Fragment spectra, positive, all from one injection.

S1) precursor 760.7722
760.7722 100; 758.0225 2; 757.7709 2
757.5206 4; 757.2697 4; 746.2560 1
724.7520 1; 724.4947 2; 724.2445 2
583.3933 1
Losses from the precursor: 2 H2O to 724.7520. No formula scored well. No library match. Observed at 9.0 min.

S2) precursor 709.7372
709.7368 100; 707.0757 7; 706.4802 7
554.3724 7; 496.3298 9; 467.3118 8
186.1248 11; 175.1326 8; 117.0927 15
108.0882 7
No formula scored well. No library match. Observed at 9.0 min.

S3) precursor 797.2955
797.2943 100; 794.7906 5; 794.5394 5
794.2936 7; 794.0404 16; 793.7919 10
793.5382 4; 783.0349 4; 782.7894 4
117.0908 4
No formula scored well. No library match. Observed at 9.1 min.

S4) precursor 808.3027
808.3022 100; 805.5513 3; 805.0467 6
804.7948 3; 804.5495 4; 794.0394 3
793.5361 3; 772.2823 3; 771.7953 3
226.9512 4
Losses from the precursor: 2 H2O to 772.2823. No formula scored well. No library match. Observed at 9.2 min.

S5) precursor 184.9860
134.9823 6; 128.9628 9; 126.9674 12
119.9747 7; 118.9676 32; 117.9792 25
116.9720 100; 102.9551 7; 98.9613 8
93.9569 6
Likely inorganic or metal-containing ion. Observed at 9.4 min.

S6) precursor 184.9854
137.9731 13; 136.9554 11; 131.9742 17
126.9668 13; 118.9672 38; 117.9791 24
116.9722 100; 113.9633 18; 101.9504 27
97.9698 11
Likely inorganic or metal-containing ion. Observed at 9.4 min.

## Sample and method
Source: Escherichia coli
Acquired on: impact HD
Extract: methanol-water (4:1)
Dataset: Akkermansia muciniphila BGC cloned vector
